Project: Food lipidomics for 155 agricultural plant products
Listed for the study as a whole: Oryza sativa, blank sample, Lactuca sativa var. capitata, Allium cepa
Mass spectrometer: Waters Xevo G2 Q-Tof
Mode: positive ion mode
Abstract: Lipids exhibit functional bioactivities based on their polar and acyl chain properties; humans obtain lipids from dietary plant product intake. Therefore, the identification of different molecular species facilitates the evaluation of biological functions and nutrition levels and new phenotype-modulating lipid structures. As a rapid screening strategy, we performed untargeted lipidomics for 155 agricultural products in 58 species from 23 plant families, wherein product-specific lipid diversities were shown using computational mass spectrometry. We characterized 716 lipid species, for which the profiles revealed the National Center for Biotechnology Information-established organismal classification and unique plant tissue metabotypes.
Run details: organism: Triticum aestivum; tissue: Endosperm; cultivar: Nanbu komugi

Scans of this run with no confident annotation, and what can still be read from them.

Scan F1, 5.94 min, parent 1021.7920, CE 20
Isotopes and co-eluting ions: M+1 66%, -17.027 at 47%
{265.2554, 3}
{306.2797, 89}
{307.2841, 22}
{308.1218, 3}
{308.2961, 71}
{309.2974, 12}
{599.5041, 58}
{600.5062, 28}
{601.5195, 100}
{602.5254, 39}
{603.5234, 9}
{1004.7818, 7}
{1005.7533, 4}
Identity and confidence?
C59H110N2O9P+; most likely C59H106NO9P as [M+NH4]+. No structure assigned. Class: Glycerophospholipids.
Chance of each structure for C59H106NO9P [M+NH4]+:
  CCCCCC=CCC=CCCCCCCCC(=O)NCCOP(=O)(O)OCC(COC(=O)CCCCCCCC=CCCCCCCCC)OC(=O)CCCCCCCC=CCC=CCCCCC 0.18
  other 0.82
Peaks:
  306.2797 C20H36NO+
  308.2961 C20H38NO+

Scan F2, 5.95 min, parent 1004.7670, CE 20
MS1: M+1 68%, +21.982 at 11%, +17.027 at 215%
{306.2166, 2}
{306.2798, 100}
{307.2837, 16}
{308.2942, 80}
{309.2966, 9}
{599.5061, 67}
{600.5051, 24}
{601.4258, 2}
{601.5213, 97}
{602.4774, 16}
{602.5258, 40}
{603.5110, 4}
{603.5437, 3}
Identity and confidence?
C59H107NO9P+; most likely C59H106NO9P as [M+H]+. No structure assigned.
Chance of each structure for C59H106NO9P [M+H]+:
  CCCCCC=CCC=CCCCCCCCC(=O)NCCOP(=O)(O)OCC(COC(=O)CCCCCCCC=CCCCCCCCC)OC(=O)CCCCCCCC=CCC=CCCCCC 0.30
  other 0.70
Peaks:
  306.2798 C20H36NO+
  308.2942 C20H38NO+
  599.5061 C39H67O4+
  601.5213 C39H69O4+
  602.4774 C37H64NO5+

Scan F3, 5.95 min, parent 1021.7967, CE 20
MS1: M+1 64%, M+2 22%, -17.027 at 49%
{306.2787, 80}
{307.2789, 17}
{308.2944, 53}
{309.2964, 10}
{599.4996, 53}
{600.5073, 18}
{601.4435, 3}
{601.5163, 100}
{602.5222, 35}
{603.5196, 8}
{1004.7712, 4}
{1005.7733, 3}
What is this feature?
C59H110N2O9P+; most likely C59H106NO9P as [M+NH4]+. No structure assigned. Class: Glycerophospholipids.
Chance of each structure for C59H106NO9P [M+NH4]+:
  CCCCCC=CCC=CCCCCCCCC(=O)NCCOP(=O)(O)OCC(COC(=O)CCCCCCCC=CCCCCCCCC)OC(=O)CCCCCCCC=CCC=CCCCCC 0.18
  other 0.82
Peaks:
  306.2787 C20H36NO+
  308.2944 C20H38NO+
  1004.7712 C59H107NO9P+ loss of NH3

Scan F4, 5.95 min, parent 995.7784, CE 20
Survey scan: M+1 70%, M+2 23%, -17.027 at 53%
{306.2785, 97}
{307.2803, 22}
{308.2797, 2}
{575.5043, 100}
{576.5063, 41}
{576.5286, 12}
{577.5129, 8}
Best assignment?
C57H108N2O9P+; most likely C57H104NO9P as [M+NH4]+. No structure assigned.
Chance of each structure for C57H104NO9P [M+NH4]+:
  CCCCCC=CCC=CCCCCCCCC(=O)NCCOP(=O)(O)OCC(COC(=O)CCCCCCCCCCCCCCC)OC(=O)CCCCCCCC=CCC=CCCCCC 0.30
  CCCCCC=CCC=CCCCCCCCC(=O)NCCOP(=O)(O)OCC(COC(=O)CCCCCCCC=CCC=CCCCCC)OC(=O)CCCCCCCCCCCCCCC 0.23
  other 0.47
Peaks:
  306.2785 C20H36NO+

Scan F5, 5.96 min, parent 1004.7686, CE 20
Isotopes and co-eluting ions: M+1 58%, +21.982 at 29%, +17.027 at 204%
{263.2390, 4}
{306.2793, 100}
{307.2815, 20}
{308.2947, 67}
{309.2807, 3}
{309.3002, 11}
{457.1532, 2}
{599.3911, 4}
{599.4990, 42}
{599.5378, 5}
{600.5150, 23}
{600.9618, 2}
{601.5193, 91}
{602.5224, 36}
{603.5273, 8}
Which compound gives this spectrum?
C59H107NO9P+; most likely C59H106NO9P as [M+H]+. No structure assigned.
Chance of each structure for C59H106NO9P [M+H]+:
  CCCCCC=CCC=CCCCCCCCC(=O)NCCOP(=O)(O)OCC(COC(=O)CCCCCCCC=CCCCCCCCC)OC(=O)CCCCCCCC=CCC=CCCCCC 0.30
  other 0.70
Peaks:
  306.2793 C20H36NO+
  308.2947 C20H38NO+
  599.5378 C40H71O3+
  601.5193 C39H69O4+

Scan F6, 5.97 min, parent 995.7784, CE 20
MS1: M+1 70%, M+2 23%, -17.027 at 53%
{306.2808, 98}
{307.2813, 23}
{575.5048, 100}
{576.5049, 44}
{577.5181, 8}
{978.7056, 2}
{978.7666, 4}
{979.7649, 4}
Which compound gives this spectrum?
C57H108N2O9P+; most likely C57H104NO9P as [M+NH4]+. No structure assigned.
Chance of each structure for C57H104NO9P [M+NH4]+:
  CCCCCC=CCC=CCCCCCCCC(=O)NCCOP(=O)(O)OCC(COC(=O)CCCCCCCCCCCCCCC)OC(=O)CCCCCCCC=CCC=CCCCCC 0.30
  CCCCCC=CCC=CCCCCCCCC(=O)NCCOP(=O)(O)OCC(COC(=O)CCCCCCCC=CCC=CCCCCC)OC(=O)CCCCCCCCCCCCCCC 0.23
  other 0.47
Peaks:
  306.2808 C20H36NO+

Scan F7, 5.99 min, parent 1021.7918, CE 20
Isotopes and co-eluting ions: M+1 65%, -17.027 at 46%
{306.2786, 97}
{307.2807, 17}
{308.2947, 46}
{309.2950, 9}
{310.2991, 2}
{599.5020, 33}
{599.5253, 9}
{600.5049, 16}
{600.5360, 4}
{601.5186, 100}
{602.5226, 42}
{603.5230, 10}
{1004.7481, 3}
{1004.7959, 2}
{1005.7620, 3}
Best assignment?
C59H110N2O9P+; most likely C59H106NO9P as [M+NH4]+. No structure assigned.
Chance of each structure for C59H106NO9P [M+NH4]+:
  CCCCCC=CCC=CCCCCCCCC(=O)NCCOP(=O)(O)OCC(COC(=O)CCCCCCCC=CCCCCCCCC)OC(=O)CCCCCCCC=CCC=CCCCCC 0.18
  other 0.82
Peaks:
  306.2786 C20H36NO+
  308.2947 C20H38NO+

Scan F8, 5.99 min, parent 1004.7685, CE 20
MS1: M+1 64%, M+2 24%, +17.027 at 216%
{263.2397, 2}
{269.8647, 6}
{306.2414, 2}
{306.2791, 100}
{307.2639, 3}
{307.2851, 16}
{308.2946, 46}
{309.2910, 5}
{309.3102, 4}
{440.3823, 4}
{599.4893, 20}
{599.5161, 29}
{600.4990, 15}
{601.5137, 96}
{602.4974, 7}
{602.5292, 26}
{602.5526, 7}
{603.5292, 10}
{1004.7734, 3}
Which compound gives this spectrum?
C59H107NO9P+; most likely C59H106NO9P as [M+H]+. No structure assigned. Class: Glycerophospholipids.
Chance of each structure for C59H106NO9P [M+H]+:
  CCCCCC=CCC=CCCCCCCCC(=O)NCCOP(=O)(O)OCC(COC(=O)CCCCCCCC=CCCCCCCCC)OC(=O)CCCCCCCC=CCC=CCCCCC 0.30
  other 0.70
Peaks:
  306.2791 C20H36NO+
  308.2946 C20H38NO+
  599.5161 C36H72O4P+
  600.4990 C38H66NO4+
  602.5526 C39H72NO3+
  1004.7734 C59H107NO9P+ precursor

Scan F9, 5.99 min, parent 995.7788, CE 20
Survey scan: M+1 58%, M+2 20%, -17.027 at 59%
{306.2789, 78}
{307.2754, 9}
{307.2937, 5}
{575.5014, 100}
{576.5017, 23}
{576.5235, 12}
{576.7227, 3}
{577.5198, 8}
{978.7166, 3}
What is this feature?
C57H108N2O9P+; most likely C57H104NO9P as [M+NH4]+. No structure assigned.
Chance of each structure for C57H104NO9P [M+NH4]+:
  CCCCCC=CCC=CCCCCCCCC(=O)NCCOP(=O)(O)OCC(COC(=O)CCCCCCCCCCCCCCC)OC(=O)CCCCCCCC=CCC=CCCCCC 0.30
  CCCCCC=CCC=CCCCCCCCC(=O)NCCOP(=O)(O)OCC(COC(=O)CCCCCCCC=CCC=CCCCCC)OC(=O)CCCCCCCCCCCCCCC 0.23
  other 0.47
Peaks:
  306.2789 C20H36NO+
  576.5017 C36H66NO4+

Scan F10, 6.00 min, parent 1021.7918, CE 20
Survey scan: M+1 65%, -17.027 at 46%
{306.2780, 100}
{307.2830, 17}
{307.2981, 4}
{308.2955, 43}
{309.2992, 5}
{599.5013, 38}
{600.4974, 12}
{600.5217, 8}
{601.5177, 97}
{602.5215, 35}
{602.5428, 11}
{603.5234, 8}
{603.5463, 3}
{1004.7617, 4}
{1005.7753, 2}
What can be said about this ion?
C59H110N2O9P+; most likely C59H106NO9P as [M+NH4]+. No structure assigned. Class: Glycerophospholipids.
Chance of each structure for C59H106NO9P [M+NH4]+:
  CCCCCC=CCC=CCCCCCCCC(=O)NCCOP(=O)(O)OCC(COC(=O)CCCCCCCC=CCCCCCCCC)OC(=O)CCCCCCCC=CCC=CCCCCC 0.18
  other 0.82
Peaks:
  306.2780 C20H36NO+
  308.2955 C20H38NO+
  600.4974 C38H66NO4+

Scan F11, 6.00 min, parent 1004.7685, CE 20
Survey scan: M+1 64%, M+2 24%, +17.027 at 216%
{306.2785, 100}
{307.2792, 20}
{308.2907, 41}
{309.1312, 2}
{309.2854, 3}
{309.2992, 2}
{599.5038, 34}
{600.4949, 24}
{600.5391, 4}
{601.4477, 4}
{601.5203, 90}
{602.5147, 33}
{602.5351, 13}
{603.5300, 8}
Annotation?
C59H107NO9P+; most likely C59H106NO9P as [M+H]+. No structure assigned.
Chance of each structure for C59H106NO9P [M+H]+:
  CCCCCC=CCC=CCCCCCCCC(=O)NCCOP(=O)(O)OCC(COC(=O)CCCCCCCC=CCCCCCCCC)OC(=O)CCCCCCCC=CCC=CCCCCC 0.30
  other 0.70
Peaks:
  306.2785 C20H36NO+
  599.5038 C39H67O4+
  601.5203 C39H69O4+
  602.5147 C38H68NO4+
  602.5351 C35H72NO6+

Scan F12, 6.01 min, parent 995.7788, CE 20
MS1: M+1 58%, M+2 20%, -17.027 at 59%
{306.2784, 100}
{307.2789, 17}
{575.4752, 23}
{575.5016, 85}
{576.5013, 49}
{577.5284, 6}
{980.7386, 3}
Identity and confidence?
C57H108N2O9P+; most likely C57H104NO9P as [M+NH4]+. No structure assigned.
Chance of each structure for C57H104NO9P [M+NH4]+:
  CCCCCC=CCC=CCCCCCCCC(=O)NCCOP(=O)(O)OCC(COC(=O)CCCCCCCCCCCCCCC)OC(=O)CCCCCCCC=CCC=CCCCCC 0.30
  CCCCCC=CCC=CCCCCCCCC(=O)NCCOP(=O)(O)OCC(COC(=O)CCCCCCCC=CCC=CCCCCC)OC(=O)CCCCCCCCCCCCCCC 0.23
  other 0.47
Peaks:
  306.2784 C20H36NO+
  576.5013 C36H66NO4+

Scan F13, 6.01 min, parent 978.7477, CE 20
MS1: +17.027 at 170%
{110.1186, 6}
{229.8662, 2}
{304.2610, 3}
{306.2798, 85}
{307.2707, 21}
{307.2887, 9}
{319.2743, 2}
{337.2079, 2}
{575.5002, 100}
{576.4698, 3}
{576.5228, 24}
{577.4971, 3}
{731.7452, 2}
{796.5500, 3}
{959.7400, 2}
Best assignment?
Best ion formula, uncertain: C57H105NO9P+. Another ion of the same compound would help confirm this.
Peaks:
  306.2798 C20H36NO+
  575.5002 C37H67O4+

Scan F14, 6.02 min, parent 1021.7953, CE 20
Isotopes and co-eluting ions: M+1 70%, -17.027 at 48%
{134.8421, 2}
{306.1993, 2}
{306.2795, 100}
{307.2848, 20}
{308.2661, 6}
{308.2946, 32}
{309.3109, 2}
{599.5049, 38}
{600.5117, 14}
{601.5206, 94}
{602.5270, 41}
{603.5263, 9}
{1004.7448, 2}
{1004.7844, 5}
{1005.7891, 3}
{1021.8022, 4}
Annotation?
C59H110N2O9P+; most likely C59H106NO9P as [M+NH4]+. No structure assigned.
Chance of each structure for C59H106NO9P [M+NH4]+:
  CCCCCC=CCC=CCCCCCCCC(=O)NCCOP(=O)(O)OCC(COC(=O)CCCCCCCC=CCCCCCCCC)OC(=O)CCCCCCCC=CCC=CCCCCC 0.18
  other 0.82
Peaks:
  306.2795 C20H36NO+
  308.2946 C20H38NO+
  600.5117 C35H71NO4P+
  602.5270 C35H73NO4P+
  1021.8022 C59H110N2O9P+ precursor

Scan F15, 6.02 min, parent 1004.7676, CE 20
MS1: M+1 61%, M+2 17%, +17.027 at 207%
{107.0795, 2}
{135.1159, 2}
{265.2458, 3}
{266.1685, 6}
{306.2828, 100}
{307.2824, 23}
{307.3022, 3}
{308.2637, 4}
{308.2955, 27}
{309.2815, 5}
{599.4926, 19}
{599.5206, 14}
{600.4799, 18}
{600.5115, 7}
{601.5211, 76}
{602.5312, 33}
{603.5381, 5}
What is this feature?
C59H107NO9P+; most likely C59H106NO9P as [M+H]+. No structure assigned.
Chance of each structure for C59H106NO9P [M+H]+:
  CCCCCC=CCC=CCCCCCCCC(=O)NCCOP(=O)(O)OCC(COC(=O)CCCCCCCC=CCCCCCCCC)OC(=O)CCCCCCCC=CCC=CCCCCC 0.18
  CCCCCC=CCC=CCCCCCCCCCC(=O)OC(COC(=O)CCCCC=CCCCCCCCCC)COP(=O)(O)OCCNC(=O)CCCCCCCC=CCC=CCCCCC 0.03
  other 0.79
Peaks:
  308.2955 C20H38NO+
  600.5115 C35H71NO4P+
  601.5211 C39H69O4+

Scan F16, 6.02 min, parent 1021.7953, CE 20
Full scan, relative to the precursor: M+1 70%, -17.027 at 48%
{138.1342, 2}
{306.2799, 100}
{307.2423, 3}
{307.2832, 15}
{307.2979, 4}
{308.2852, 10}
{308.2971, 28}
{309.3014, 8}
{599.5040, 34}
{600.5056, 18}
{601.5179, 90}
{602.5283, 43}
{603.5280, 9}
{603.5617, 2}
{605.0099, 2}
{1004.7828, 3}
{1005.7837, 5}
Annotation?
C59H110N2O9P+; most likely C59H106NO9P as [M+NH4]+. No structure assigned. Class: Glycerophospholipids.
Chance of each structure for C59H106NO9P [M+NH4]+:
  CCCCCC=CCC=CCCCCCCCC(=O)NCCOP(=O)(O)OCC(COC(=O)CCCCCCCC=CCCCCCCCC)OC(=O)CCCCCCCC=CCC=CCCCCC 0.18
  other 0.82
Peaks:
  306.2799 C20H36NO+
  307.2979 C21H39O+
  308.2971 C20H38NO+
  602.5283 C35H73NO4P+

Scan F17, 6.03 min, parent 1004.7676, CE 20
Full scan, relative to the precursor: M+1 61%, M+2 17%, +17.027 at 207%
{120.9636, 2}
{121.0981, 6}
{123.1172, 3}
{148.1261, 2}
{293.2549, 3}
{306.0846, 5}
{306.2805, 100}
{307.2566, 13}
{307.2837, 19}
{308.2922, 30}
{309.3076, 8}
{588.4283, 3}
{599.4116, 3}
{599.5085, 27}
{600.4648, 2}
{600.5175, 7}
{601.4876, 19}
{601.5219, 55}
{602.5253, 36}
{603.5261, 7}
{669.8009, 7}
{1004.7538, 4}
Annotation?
C59H107NO9P+; most likely C59H106NO9P as [M+H]+. No structure assigned.
Chance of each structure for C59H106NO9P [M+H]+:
  CCCCCC=CCC=CCCCCCCCC(=O)NCCOP(=O)(O)OCC(COC(=O)CCCCCCCC=CCCCCCCCC)OC(=O)CCCCCCCC=CCC=CCCCCC 0.30
  other 0.70
Peaks:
  306.2805 C20H36NO+
  599.5085 C39H67O4+
  600.5175 C35H70NO6+
  601.4876 C38H65O5+

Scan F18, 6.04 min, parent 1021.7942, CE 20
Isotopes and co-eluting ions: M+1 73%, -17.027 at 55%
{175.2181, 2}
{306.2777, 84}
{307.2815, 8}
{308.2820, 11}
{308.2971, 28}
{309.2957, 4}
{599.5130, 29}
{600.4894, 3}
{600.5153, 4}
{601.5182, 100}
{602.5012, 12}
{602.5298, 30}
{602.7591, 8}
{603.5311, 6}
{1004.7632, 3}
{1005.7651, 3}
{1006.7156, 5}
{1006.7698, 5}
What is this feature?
Best ion formula, uncertain: C59H110N2O9P+.
Chance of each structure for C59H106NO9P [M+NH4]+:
  CCCCCC=CCC=CCCCCCCCC(=O)NCCOP(=O)(O)OCC(COC(=O)CCCCCCCC=CCCCCCCCC)OC(=O)CCCCCCCC=CCC=CCCCCC 0.18
  other 0.82
Peaks:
  306.2777 C20H36NO+
  308.2971 C20H38NO+
  602.5298 C35H73NO4P+

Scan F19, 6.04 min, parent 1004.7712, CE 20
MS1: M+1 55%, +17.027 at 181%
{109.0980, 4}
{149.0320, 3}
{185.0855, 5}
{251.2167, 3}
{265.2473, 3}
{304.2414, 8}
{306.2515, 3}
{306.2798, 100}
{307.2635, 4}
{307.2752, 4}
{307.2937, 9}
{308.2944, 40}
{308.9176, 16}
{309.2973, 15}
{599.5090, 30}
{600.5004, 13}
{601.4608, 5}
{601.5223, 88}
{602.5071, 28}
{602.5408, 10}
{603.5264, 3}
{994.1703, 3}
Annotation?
C59H107NO9P+; most likely C59H106NO9P as [M+H]+. No structure assigned.
Chance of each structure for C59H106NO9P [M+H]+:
  CCCCCC=CCC=CCCCCCCCC(=O)NCCOP(=O)(O)OCC(COC(=O)CCCCCCCC=CCCCCCCCC)OC(=O)CCCCCCCC=CCC=CCCCCC 0.30
  other 0.70
Peaks:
  306.2798 C20H36NO+
  308.2944 C20H38NO+
  600.5004 C38H66NO4+
  601.4608 C34H66O6P+

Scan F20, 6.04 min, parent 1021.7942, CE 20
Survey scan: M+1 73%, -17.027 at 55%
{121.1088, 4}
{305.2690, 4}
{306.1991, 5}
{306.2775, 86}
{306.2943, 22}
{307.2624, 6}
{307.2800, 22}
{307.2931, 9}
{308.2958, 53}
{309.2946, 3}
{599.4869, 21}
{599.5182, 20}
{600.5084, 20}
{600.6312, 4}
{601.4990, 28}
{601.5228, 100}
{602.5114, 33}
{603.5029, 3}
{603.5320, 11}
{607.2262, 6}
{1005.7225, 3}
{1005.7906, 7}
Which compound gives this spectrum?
Best ion formula, uncertain: C59H110N2O9P+.
Peaks:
  305.2690 C17H37O4+
  306.2775 C20H36NO+
  307.2624 C20H35O2+
  308.2958 C20H38NO+
  600.5084 C35H71NO4P+

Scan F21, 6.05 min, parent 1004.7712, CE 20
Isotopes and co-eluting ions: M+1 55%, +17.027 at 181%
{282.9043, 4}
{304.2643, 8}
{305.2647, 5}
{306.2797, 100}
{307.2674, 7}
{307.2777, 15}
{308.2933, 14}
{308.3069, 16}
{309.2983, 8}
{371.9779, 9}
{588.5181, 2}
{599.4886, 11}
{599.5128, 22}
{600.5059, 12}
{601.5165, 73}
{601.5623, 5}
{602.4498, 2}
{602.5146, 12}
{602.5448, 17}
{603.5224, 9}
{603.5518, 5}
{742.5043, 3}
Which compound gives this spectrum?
C59H107NO9P+; most likely C59H106NO9P as [M+H]+. No structure assigned.
Chance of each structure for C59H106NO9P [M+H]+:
  CCCCCC=CCC=CCCCCCCCC(=O)NCCOP(=O)(O)OCC(COC(=O)CCCCCCCC=CCCCCCCCC)OC(=O)CCCCCCCC=CCC=CCCCCC 0.18
  CCCCCC=CCC=CCCCCCCCCCC(=O)OC(COC(=O)CCCCC=CCCCCCCCCC)COP(=O)(O)OCCNC(=O)CCCCCCCC=CCC=CCCCCC 0.03
  other 0.79
Peaks:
  304.2643 C20H34NO+
  306.2797 C20H36NO+
  308.2933 C20H38NO+
  601.5165 C39H69O4+
  602.5146 C38H68NO4+

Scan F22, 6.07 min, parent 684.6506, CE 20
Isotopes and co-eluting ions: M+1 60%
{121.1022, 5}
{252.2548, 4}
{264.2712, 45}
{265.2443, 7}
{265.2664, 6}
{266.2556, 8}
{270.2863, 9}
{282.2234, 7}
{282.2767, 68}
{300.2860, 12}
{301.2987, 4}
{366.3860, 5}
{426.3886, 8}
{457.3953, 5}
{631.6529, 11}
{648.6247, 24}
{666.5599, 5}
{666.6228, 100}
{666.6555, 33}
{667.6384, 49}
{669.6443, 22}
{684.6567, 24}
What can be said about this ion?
Best ion formula, uncertain: C42H86NO5+. A better scan would help confirm this. Much of the strong signal is not assigned to this ion.
